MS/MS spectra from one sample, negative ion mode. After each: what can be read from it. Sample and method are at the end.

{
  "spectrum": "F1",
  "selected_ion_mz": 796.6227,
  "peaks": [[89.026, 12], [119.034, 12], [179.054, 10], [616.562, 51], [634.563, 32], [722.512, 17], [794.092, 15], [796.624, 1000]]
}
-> Likely formula C46H87NO9 ([M-H]-, ion C46H86NO9-). Likely class: Sphingolipids. A better scan would help confirm this. tR 1.6 min. CE 30.
Assigned peaks: 119.034 = C4H7O4-; 179.054 = C6H11O6-; 616.562 = C40H74NO3-; 634.563 = C36H76NO7-; 796.624 = C46H86NO9- (precursor)

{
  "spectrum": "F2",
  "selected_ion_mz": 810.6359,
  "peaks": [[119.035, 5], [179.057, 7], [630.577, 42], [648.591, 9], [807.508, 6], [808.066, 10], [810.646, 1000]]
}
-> Probably HexCer 41:2;O3, C47H89NO9, as [M-H]-. tR 1.6 min. CE 30.
Assigned peaks: 119.035 = C4H7O4-; 179.057 = C6H11O6-; 630.577 = C41H76NO3-; 648.591 = C41H78NO4-; 810.646 = C47H88NO9- (precursor)

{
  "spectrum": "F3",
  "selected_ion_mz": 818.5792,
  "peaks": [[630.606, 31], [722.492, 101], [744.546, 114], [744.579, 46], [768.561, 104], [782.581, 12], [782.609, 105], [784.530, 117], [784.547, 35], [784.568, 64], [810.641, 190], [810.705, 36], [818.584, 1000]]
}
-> Ion formula probably C45H85ClNO9-. Another ion of the same compound would help confirm this. tR 1.6 min. CE 30.

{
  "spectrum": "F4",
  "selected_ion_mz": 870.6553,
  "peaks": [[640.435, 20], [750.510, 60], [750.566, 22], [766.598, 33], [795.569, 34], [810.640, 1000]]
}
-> Ion formula probably C49H92NO11-. tR 1.6 min. CE 30.
Assigned peaks: 810.640 = C47H88NO9-

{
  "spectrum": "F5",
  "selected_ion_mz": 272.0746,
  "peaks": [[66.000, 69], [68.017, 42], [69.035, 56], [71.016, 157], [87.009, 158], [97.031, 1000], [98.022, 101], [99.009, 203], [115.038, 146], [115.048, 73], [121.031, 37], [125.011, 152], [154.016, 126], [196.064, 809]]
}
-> Ion formula probably C11H14NO7-. A better scan would help confirm this. tR 1.6 min. CE 30.
Assigned peaks: 69.035 = C4H5O-; 87.009 = C3H3O3-; 97.031 = C5H5O2-; 99.009 = C4H3O3-; 115.038 = C5H7O3-; 154.016 = C6H4NO4-

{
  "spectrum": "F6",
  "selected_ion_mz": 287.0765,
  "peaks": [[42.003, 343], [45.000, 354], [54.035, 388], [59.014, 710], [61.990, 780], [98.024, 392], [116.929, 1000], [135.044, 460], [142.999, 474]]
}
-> Ion formula C12H15O8-; adduct and structure open. A better scan would help confirm this. Much of the strong signal is not assigned to this ion. The spectrum may be mixed. tR 1.6 min. CE 30.

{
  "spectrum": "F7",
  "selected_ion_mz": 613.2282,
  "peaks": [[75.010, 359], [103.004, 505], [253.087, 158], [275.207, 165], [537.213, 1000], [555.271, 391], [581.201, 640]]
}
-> Neutral losses: CH4O to 581.201. Small ions: 103.004 C3H3O4-, 75.010 C2H3O3-. The spectrum may be mixed. tR 1.6 min. CE 30.

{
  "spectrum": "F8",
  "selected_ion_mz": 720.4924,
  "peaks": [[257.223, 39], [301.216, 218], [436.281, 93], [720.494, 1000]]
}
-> A weak lead: PE O-36:6, C41H72NO7P, [M-H]-. tR 1.6 min. CE 30.
Assigned peaks: 301.216 = C20H29O2-; 436.281 = C21H43NO6P-; 720.494 = C41H71NO7P- (precursor)

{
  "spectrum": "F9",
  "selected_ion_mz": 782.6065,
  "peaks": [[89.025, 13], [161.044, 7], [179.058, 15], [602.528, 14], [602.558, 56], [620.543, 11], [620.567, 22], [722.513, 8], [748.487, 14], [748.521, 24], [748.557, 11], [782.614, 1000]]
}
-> Ion formula probably C45H84NO9-. tR 1.7 min. CE 30.
Assigned peaks: 89.025 = C3H5O3-; 161.044 = C6H9O5-; 602.528 = C42H68NO-; 620.567 = C39H74NO4-; 782.614 = C45H84NO9- (precursor)

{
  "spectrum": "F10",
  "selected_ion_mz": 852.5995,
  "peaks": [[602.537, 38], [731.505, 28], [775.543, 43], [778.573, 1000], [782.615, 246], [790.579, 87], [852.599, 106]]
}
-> Ion formula probably C48H87NO9P-. A better scan would help confirm this. tR 1.7 min. CE 30.
Assigned peaks: 778.573 = C45H81NO7P-

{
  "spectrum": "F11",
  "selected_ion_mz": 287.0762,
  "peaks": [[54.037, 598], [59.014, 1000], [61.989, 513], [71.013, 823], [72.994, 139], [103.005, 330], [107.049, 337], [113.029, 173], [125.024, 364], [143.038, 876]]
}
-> Ion formula probably C12H15O8-. tR 1.7 min. CE 30.
Assigned peaks: 59.014 = C2H3O2-; 71.013 = C3H3O2-; 72.994 = C2HO3-; 107.049 = C7H7O-; 125.024 = C6H5O3-

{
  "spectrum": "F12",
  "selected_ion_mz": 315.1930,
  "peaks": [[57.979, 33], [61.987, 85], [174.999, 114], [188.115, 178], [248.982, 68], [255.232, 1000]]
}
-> Ion formula C20H27O3-; adduct and structure open. A better scan would help confirm this. Much of the strong signal is not assigned to this ion. tR 1.7 min. CE 30.

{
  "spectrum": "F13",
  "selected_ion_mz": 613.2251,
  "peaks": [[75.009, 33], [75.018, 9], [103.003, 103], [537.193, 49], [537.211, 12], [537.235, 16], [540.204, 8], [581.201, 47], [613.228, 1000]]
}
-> Neutral losses: CH4O to 581.201. Small ions: 103.003 C3H3O4-, 75.009 C2H3O3-. Formula candidates: C32H37O12-, score 0.35. The spectrum may be mixed. tR 1.7 min. CE 30.

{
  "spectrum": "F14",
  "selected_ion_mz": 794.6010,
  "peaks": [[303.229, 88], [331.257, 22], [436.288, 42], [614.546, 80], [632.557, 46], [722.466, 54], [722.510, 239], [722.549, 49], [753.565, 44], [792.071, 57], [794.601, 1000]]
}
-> Probably PC O-38:4, C46H86NO7P, as [M-H]-. Another ion of the same compound would help confirm this. tR 1.7 min. CE 30.
Assigned peaks: 436.288 = C28H38NO3-; 722.510 = C41H73NO7P-; 722.549 = C42H77NO6P-; 794.601 = C46H85NO7P- (precursor)

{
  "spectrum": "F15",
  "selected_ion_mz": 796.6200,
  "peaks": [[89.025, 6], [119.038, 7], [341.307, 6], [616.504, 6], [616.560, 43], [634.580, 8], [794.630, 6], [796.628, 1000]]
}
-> Probably HexCer 40:2;O3, C46H87NO9, as [M-H]-. A better scan would help confirm this. tR 1.7 min. CE 30.
Assigned peaks: 89.025 = C3H5O3-; 341.307 = C21H41O3-; 634.580 = C40H76NO4-; 796.628 = C46H86NO9- (precursor)

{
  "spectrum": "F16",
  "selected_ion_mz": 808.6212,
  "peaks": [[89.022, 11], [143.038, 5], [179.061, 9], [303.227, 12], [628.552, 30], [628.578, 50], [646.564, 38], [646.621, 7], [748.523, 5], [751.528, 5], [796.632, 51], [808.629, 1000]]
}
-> Likely formula C47H87NO9 ([M-H]-, ion C47H86NO9-). Likely class: Sphingolipids. A better scan would help confirm this. tR 1.7 min. CE 30.
Assigned peaks: 628.552 = C37H74NO6-; 628.578 = C45H74N-; 646.564 = C37H76NO7-; 808.629 = C47H86NO9- (precursor)

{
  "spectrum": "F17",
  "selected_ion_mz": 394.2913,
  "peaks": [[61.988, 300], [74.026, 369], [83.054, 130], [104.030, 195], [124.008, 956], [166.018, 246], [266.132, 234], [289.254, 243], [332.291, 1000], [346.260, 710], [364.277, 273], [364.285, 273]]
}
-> Ion formula probably C23H40NO4-. The spectrum may be mixed. tR 1.7 min. CE 30.

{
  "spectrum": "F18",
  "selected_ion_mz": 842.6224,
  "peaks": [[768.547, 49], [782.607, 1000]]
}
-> Ion formula probably C47H88NO11-. tR 1.7 min. CE 30.
Assigned peaks: 782.607 = C45H84NO9-

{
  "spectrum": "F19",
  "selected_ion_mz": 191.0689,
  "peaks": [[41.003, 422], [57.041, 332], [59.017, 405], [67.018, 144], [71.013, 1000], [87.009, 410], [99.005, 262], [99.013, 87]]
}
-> Likely formula C9H14O3 ([M+Na-2H]-, ion C9H12NaO3-). Another ion of the same compound would help confirm this. The spectrum may be mixed. tR 1.7 min. CE 30.
Assigned peaks: 41.003 = C2HO-; 71.013 = C3H3O2-; 87.009 = C3H3O3-; 99.005 = C2H4NaO3-

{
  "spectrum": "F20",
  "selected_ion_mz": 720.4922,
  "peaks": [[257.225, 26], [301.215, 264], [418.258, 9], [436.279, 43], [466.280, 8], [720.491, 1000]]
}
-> A weak lead: PE O-36:6, C41H72NO7P, [M-H]-. tR 1.7 min. CE 30.
Assigned peaks: 257.225 = C19H29-; 301.215 = C20H29O2-; 436.279 = C21H43NO6P-; 720.491 = C41H71NO7P- (precursor)

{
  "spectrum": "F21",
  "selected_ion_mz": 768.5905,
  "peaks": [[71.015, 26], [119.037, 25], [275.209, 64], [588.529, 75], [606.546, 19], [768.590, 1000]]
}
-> Ion formula probably C44H82NO9-. tR 1.7 min. CE 30.
Assigned peaks: 71.015 = C3H3O2-; 606.546 = C38H72NO4-; 768.590 = C44H82NO9- (precursor)

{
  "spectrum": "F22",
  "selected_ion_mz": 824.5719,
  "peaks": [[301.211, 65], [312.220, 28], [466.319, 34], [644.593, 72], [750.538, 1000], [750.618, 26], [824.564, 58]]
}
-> Ion formula probably C46H83NO9P-. The spectrum may be mixed. tR 1.7 min. CE 30.
Assigned peaks: 750.538 = C43H77NO7P-

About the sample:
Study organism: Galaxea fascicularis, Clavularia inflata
Acquired on: ABI Sciex 6600 TripleTOF
Treatment: heat stress (33 °C)
Method: HILIC, negative mode
Material: whole coral holobiont
Time: 72 h
Sample: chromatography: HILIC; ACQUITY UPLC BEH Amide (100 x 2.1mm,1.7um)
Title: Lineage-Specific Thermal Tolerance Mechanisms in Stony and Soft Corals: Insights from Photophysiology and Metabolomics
